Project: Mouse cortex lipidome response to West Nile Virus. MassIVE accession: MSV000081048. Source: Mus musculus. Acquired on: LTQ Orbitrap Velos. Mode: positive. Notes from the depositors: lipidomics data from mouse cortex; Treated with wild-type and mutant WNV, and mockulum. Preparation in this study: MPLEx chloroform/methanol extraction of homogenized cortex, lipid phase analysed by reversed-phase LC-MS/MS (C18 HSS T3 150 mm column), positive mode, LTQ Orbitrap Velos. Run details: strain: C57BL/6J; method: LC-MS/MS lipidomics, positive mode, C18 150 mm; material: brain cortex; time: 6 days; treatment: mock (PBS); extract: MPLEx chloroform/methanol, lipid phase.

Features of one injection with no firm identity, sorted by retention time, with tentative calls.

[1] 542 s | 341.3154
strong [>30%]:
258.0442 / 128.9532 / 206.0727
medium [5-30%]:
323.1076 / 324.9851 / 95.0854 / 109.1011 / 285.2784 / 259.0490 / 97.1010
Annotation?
Small ions: 109.1011 C8H13+, 97.1010 C7H13+, 95.0854 C7H11+.

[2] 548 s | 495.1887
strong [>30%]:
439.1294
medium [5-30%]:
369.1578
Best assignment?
Formula candidates: C30H27N2O5+ (50% of fragment height).

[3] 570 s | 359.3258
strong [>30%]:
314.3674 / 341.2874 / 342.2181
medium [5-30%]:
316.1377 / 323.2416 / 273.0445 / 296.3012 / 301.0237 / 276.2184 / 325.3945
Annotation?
Composition C20H43N2O3+; not identified further. A better scan would help confirm this. Some main peaks are unassigned, so the spectrum may be mixed.

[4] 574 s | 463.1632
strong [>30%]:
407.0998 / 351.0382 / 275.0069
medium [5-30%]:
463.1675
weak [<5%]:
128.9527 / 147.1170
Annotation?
Formula candidates: C21H27N4O6S+ (81% of fragment height).

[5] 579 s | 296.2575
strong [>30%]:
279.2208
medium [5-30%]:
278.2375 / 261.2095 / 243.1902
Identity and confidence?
Ion formula probably C18H34NO2+. A better scan would help confirm this.

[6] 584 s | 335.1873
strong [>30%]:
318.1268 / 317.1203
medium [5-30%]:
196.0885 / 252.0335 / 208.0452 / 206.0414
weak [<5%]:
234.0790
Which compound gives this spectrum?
Composition C19H28ClN2O+; not identified further. A better scan would help confirm this. Some main peaks are unassigned, so the spectrum may be mixed.

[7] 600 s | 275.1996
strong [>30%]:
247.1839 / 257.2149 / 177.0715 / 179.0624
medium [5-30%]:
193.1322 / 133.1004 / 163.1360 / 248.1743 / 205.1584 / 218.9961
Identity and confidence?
Composition C18H27O2+; not identified further. A better scan would help confirm this.

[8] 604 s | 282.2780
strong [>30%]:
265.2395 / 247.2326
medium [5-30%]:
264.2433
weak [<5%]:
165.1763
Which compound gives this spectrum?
Composition C18H36NO+; not identified further.

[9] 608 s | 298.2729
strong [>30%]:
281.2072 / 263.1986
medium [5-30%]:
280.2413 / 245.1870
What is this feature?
Ion formula probably C18H36NO2+. A better scan would help confirm this. Some main peaks are unassigned, so the spectrum may be mixed.

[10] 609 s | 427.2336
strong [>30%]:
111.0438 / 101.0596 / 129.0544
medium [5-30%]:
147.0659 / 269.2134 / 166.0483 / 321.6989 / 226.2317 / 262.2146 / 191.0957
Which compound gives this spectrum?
Small ions: 129.0544 C6H9O3+, 111.0438 C6H7O2+, 101.0596 C5H9O2+.

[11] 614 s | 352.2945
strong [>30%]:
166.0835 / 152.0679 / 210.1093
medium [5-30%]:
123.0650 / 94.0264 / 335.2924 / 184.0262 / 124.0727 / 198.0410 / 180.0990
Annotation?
Small ions: 123.0650 C4H11O4+.

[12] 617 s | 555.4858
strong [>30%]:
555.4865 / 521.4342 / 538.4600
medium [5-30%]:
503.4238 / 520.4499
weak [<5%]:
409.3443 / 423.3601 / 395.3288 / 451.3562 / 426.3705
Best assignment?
Neutral losses: NH3 to 538.4600, H2O + NH3 to 520.4499. Ion formula probably C36H63N2O2+. A better scan would help confirm this.

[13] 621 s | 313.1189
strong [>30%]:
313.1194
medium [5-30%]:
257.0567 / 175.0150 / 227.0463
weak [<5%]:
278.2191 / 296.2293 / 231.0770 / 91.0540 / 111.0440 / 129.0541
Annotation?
Neutral losses: C4H8 to 257.0567. Small ions: 111.0440 C6H7O2+, 91.0540 C7H7+. Formula candidates: C15H22O5P+ (79% of fragment height).

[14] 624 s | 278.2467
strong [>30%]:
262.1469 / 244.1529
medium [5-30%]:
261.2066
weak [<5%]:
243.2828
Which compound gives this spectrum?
Composition C18H32NO+; not identified further. A better scan would help confirm this. Some main peaks are unassigned, so the spectrum may be mixed.

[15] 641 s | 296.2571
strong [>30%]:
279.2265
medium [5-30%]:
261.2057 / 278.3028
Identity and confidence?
Ion formula probably C18H34NO2+.
